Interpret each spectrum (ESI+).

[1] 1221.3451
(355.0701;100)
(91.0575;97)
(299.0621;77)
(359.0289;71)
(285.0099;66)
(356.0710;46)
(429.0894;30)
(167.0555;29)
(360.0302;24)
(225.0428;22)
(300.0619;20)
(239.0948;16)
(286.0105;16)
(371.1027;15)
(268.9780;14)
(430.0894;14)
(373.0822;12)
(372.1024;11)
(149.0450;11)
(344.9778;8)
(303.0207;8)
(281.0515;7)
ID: Likely siloxane background ion. RT 6.1 min.

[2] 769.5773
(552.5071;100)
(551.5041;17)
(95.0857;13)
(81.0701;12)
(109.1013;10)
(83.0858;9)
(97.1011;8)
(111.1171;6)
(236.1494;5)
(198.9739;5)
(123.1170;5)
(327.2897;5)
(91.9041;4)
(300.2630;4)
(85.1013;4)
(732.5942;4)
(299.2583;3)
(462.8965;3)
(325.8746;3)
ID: Fragments with one fitting formula: 111.1171 C8H15+, 109.1013 C8H13+, 97.1011 C7H13+, 95.0857 C7H11+, 83.0858 C6H11+, 81.0701 C6H9+. RT 6.1 min.

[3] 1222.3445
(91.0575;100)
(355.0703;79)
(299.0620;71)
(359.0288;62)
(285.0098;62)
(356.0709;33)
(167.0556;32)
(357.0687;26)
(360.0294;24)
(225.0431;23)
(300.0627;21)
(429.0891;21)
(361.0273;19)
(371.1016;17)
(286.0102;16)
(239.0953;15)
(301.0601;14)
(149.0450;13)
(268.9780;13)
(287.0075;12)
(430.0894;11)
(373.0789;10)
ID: Likely siloxane background ion. RT 6.3 min.

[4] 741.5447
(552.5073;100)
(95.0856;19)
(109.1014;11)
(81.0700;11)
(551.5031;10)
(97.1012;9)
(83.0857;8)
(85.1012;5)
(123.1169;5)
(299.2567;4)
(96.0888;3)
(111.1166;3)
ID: Best ion formula, uncertain: C38H79NO10P+. The selected precursor is its M+1 isotope peak. RT 6.4 min.

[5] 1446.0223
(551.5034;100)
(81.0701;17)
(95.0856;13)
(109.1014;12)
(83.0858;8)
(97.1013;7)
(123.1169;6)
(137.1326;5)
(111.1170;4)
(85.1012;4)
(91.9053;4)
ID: Best ion formula, uncertain: C76H151O20P2+. Another ion of the same compound would help confirm this. Much of the strong signal is not assigned to this ion. RT 6.0 min.

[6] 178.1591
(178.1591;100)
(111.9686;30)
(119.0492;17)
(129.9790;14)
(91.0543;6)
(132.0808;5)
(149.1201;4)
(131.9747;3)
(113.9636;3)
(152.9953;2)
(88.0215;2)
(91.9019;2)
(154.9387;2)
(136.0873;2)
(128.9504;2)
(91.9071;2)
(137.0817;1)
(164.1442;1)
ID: Best ion formula, uncertain: C12H20N+. RT 7.7 min.

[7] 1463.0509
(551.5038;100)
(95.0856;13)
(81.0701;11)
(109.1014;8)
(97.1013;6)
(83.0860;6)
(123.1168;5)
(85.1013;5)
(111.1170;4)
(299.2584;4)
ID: Ion formula C76H154NO20P2+; adduct and structure open. Another ion of the same compound would help confirm this. Much of the strong signal is not assigned to this ion. RT 5.6 min.

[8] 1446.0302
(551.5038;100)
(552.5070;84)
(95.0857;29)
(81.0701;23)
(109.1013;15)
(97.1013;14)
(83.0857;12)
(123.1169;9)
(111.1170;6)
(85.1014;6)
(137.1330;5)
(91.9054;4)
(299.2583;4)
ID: Ion formula C76H151O20P2+; adduct and structure open. Another ion of the same compound would help confirm this. Much of the strong signal is not assigned to this ion. RT 5.6 min.

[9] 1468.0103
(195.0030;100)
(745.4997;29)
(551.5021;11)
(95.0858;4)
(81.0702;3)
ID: Best ion formula, uncertain: C76H150NaO20P2+. RT 6.1 min.
Fragment ions: m/z 195.0030 C3H9NaO6P+

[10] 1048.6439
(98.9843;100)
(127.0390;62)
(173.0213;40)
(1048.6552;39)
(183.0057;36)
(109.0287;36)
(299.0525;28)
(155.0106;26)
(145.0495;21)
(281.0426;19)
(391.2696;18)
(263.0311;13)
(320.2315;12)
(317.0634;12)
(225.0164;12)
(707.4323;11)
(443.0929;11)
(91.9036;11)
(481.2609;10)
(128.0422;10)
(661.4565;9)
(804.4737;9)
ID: Fragments with one fitting formula: 127.0390 C6H7O3+, 109.0287 C6H5O2+. RT 5.4 min.

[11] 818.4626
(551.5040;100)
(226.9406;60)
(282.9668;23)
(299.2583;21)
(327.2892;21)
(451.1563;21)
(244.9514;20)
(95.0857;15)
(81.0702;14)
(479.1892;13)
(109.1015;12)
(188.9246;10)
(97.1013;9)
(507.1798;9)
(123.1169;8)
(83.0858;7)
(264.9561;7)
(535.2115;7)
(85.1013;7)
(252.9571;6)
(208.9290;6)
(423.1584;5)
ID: Fragments with one fitting formula: 123.1169 C9H15+, 109.1015 C8H13+, 97.1013 C7H13+, 95.0857 C7H11+, 85.1013 C6H13+, 83.0858 C6H11+, 81.0702 C6H9+. RT 7.8 min.

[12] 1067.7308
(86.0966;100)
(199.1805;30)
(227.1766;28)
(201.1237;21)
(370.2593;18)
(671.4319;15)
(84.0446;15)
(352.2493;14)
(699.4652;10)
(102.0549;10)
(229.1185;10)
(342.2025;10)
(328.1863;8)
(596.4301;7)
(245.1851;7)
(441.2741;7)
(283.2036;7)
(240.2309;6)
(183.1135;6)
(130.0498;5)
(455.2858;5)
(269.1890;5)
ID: C54H99N8O13+; most likely C54H95N7O13 as [M+NH4]+. No structure assigned. RT 5.8 min.
Fragment ions: m/z 328.1863 C15H26N3O5+; m/z 229.1185 C10H17N2O4+; m/z 227.1766 C12H23N2O2+; m/z 201.1237 C9H17N2O3+; m/z 199.1805 C11H23N2O+; m/z 183.1135 C9H15N2O2+; m/z 130.0498 C5H8NO3+; m/z 102.0549 C4H8NO2+; m/z 86.0966 C5H12N+; m/z 84.0446 C4H6NO+
Ranked candidates for C54H95N7O13 [M+NH4]+: Surfactin D, CC(C)CCCCCCCCCCC1CC(=O)NC(CCC(=O)O)C(=O)NC(CC(C)C)C(=O)NC(CC(C)C)C(=O)NC(C(C)C)C(=O)NC(CC(=O)O)C(=O)NC(CC(C)C)C(=O)NC(CC(C)C)C(=O)O1: 10%; something else: 90%

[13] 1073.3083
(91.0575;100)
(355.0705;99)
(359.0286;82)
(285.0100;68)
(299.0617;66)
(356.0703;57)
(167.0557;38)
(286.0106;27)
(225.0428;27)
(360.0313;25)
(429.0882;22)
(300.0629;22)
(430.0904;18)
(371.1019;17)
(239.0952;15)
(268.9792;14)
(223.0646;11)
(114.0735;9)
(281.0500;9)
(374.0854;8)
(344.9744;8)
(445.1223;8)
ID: Likely siloxane background ion. RT 7.5 min.

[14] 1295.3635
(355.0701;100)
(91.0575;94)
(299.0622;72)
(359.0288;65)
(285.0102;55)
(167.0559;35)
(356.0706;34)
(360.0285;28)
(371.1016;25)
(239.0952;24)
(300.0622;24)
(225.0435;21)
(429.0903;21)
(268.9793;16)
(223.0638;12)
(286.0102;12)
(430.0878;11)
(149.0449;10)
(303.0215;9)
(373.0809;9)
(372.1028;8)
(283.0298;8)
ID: Likely siloxane background ion. RT 7.3 min.

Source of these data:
Organism: Bacillus subtilis
Mass spectrometer: Q Exactive
Study: Bacillus-Fungus interaction IV
